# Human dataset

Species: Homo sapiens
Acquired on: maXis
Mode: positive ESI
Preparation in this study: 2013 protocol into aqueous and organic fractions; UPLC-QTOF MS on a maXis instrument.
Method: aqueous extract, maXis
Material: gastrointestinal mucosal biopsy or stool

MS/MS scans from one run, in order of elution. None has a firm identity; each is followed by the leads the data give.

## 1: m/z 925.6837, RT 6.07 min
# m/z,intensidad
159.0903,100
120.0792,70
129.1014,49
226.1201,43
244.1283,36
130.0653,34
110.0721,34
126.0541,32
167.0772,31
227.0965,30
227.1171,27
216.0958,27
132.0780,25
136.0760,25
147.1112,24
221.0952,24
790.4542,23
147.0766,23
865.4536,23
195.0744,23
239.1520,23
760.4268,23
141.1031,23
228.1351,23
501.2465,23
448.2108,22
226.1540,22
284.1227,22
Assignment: Fragments with one fitting formula: 147.1112 C6H15N2O2+, 136.0760 C8H10NO+, 130.0653 C9H8N+. Commonly read as 136.0760 (tyrosine immonium), 130.0653 (indole methylene), though other structures fit.

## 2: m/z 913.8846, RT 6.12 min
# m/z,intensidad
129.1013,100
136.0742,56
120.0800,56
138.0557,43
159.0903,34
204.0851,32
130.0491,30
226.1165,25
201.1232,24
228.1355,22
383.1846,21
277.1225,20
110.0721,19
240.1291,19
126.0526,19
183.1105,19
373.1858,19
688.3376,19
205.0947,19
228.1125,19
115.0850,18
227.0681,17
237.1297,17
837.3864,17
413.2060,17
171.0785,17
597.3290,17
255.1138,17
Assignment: Fragments with one fitting formula: 130.0491 C5H8NO3+, 115.0850 C5H11N2O+.

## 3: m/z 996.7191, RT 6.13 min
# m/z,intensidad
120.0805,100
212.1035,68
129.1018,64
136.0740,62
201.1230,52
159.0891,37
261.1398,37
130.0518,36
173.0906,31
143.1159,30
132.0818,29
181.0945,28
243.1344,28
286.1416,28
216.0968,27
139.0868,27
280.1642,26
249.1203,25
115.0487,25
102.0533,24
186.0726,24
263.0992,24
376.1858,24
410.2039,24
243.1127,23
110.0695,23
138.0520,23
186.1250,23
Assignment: Fragments with one fitting formula: 139.0868 C7H11N2O+, 115.0487 C4H7N2O2+, 102.0533 C4H8NO2+.

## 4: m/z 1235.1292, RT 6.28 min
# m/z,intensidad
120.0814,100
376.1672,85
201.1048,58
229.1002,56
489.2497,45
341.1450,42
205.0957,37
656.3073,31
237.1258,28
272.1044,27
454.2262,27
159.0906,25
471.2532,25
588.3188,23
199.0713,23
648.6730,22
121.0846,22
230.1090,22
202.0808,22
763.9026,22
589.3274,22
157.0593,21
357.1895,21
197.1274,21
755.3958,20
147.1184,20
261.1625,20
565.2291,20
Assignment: Unassigned.

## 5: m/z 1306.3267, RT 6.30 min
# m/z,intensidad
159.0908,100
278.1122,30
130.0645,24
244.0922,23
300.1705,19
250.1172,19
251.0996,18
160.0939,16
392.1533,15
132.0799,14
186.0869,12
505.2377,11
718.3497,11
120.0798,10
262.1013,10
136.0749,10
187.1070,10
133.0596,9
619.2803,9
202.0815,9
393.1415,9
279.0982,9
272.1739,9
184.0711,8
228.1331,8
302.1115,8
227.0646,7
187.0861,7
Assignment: Fragments with one fitting formula: 132.0799 C9H10N+, 130.0645 C9H8N+. Commonly read as 130.0645 (indole methylene), though other structures fit.

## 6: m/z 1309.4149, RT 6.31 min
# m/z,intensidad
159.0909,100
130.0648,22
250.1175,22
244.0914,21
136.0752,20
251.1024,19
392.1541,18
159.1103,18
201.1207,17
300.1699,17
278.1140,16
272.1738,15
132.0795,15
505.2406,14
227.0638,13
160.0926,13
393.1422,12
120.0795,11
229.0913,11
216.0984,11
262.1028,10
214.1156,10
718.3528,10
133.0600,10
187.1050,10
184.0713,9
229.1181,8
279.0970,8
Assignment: Fragments with one fitting formula: 130.0648 C9H8N+. Commonly read as 130.0648 (indole methylene), though other structures fit.

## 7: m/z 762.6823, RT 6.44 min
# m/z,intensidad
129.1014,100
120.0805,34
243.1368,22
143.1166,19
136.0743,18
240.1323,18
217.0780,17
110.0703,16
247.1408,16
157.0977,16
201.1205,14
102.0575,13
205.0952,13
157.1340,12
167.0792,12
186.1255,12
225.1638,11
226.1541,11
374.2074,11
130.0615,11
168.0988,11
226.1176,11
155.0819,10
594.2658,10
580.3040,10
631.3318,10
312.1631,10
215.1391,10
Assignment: Fragments with one fitting formula: 157.1340 C8H17N2O+.

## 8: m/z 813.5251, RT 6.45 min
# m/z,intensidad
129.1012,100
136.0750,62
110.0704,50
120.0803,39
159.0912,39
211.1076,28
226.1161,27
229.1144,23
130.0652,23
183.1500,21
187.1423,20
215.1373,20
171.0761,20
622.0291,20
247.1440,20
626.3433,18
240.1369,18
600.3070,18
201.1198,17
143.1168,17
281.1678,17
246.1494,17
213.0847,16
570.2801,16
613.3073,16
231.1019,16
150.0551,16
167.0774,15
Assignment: Fragments with one fitting formula: 130.0652 C9H8N+. Commonly read as 130.0652 (indole methylene), though other structures fit.

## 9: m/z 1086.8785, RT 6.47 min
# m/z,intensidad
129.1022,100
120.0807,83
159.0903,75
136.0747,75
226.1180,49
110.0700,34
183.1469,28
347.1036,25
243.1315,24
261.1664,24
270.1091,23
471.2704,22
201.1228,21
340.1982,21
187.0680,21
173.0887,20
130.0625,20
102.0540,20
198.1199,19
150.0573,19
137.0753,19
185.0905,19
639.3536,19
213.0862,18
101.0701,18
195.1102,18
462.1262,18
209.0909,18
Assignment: Fragments with one fitting formula: 102.0540 C4H8NO2+, 101.0701 C4H9N2O+.

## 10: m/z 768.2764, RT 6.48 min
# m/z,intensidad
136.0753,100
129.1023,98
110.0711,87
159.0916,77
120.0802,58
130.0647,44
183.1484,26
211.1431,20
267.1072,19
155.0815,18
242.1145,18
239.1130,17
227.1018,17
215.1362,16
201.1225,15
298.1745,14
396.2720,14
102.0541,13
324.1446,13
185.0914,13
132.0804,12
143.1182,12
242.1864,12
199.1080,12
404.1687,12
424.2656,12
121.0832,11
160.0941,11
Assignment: Fragments with one fitting formula: 143.1182 C7H15N2O+, 132.0804 C9H10N+, 130.0647 C9H8N+, 102.0541 C4H8NO2+. Commonly read as 130.0647 (indole methylene), though other structures fit.

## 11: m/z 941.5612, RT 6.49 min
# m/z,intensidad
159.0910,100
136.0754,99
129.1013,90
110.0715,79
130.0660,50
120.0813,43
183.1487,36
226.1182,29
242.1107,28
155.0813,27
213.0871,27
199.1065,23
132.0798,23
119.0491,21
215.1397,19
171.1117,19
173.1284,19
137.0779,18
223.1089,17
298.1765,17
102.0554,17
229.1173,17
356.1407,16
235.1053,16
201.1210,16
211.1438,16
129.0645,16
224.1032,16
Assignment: Fragments with one fitting formula: 102.0554 C4H8NO2+.

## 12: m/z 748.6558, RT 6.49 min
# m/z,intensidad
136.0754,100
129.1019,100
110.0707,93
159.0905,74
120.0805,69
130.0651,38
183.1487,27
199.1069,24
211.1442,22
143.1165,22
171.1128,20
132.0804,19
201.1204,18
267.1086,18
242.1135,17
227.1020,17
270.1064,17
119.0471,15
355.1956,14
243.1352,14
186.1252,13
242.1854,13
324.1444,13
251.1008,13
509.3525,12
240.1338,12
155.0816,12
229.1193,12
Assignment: Fragments with one fitting formula: 132.0804 C9H10N+, 130.0651 C9H8N+. Commonly read as 130.0651 (indole methylene), though other structures fit.

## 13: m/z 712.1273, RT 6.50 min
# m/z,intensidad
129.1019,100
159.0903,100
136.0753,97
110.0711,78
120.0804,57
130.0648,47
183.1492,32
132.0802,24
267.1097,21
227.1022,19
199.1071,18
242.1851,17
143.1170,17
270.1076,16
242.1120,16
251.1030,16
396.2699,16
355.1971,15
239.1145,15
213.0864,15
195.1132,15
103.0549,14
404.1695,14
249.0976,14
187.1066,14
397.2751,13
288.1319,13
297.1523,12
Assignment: Fragments with one fitting formula: 132.0802 C9H10N+, 130.0648 C9H8N+, 103.0549 C8H7+. Commonly read as 130.0648 (indole methylene), though other structures fit.

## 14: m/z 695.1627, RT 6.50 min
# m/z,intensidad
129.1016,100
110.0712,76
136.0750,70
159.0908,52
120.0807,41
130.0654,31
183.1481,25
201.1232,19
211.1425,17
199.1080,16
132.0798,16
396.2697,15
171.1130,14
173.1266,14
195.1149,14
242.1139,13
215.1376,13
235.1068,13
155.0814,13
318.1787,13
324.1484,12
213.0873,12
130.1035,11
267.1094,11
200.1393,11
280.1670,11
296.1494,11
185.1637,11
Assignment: Fragments with one fitting formula: 130.0654 C9H8N+. Commonly read as 130.0654 (indole methylene), though other structures fit.

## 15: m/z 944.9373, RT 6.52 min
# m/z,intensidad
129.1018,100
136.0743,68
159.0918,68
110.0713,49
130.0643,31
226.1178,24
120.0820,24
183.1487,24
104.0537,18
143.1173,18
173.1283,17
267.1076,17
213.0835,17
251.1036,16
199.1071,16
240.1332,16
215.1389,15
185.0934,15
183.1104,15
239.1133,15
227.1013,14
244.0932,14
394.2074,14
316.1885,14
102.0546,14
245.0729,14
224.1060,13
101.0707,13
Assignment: Fragments with one fitting formula: 130.0643 C9H8N+, 102.0546 C4H8NO2+, 101.0707 C4H9N2O+. Commonly read as 130.0643 (indole methylene), though other structures fit.

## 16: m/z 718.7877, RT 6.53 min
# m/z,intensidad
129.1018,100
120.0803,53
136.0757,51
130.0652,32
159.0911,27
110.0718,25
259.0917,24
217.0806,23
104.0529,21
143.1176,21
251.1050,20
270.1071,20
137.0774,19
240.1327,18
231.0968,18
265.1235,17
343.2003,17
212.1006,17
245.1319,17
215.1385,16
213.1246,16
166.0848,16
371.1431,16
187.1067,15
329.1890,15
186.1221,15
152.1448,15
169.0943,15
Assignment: Fragments with one fitting formula: 130.0652 C9H8N+. Commonly read as 130.0652 (indole methylene), though other structures fit.

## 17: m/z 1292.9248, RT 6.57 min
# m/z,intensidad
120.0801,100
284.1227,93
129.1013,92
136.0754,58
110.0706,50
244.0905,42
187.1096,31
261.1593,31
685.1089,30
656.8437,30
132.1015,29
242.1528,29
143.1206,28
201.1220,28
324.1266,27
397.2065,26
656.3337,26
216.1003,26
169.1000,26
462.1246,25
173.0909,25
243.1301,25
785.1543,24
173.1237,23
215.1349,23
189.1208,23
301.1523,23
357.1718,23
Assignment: Ion formula probably C65H122N13O13+. (p = 0.59).
Ranked candidates for C65H118N12O13 [M+NH4]+: CC=CCC(C)C(O)C1C(=O)NC(CC)C(=O)N(C)C(CCCN)C(=O)N(C)C(CC(C)(C)O)C(=O)NC(C(C)C)C(=O)N(C)C(CC(C)C)C(=O)NC(C)C(=O)NC(C)C(=O)N(C)C(CC(C)C)C(=O)N(C)C(CC(C)C)C(=O)N(C)C(C(C)C)C(=O)N1C (8%); CC=CCC(C)C(O)C1C(=O)NC(CC)C(=O)N(C)C(CCN)C(=O)N(C)C(CC(C)(C)OC)C(=O)NC(C(C)C)C(=O)N(C)C(CC(C)C)C(=O)NC(C)C(=O)NC(C)C(=O)N(C)C(CC(C)C)C(=O)N(C)C(CC(C)C)C(=O)N(C)C(C(C)C)C(=O)N1C (6%); none of these (86%)
Fragment ions: m/z 261.1593 C15H21N2O2+; m/z 242.1528 C16H20NO+; m/z 216.1003 C13H14NO2+; m/z 201.1220 C9H17N2O3+; m/z 173.0909 C7H13N2O3+; m/z 169.1000 C13H13+; m/z 136.0754 C8H10NO+; m/z 132.1015 C6H14NO2+; m/z 110.0706 C5H8N3+

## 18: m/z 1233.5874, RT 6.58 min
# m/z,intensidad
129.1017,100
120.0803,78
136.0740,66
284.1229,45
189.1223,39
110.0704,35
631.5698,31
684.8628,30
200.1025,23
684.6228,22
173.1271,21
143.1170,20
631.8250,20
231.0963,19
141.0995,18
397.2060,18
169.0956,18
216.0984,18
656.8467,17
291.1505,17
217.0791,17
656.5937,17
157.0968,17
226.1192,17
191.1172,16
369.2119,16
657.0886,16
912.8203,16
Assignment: Ion C68H81N8O14+, likely [2M+H]+ of C34H40N4O7; structure open. This ion alone may not settle the call. (p = 0.84).
Fragment ions: m/z 200.1025 C8H14N3O3+; m/z 191.1172 C11H15N2O+; m/z 189.1223 C8H17N2O3+; m/z 173.1271 C8H17N2O2+; m/z 169.0956 C8H13N2O2+; m/z 157.0968 C7H13N2O2+; m/z 143.1170 C7H15N2O+; m/z 110.0704 C5H8N3+

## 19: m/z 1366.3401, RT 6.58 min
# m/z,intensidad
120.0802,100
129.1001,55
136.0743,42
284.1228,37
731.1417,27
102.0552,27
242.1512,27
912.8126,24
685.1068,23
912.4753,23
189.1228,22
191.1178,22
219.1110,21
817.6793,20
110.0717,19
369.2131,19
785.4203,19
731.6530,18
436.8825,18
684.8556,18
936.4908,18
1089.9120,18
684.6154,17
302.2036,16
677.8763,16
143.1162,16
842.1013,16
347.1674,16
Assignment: Fragments with one fitting formula: 102.0552 C4H8NO2+.
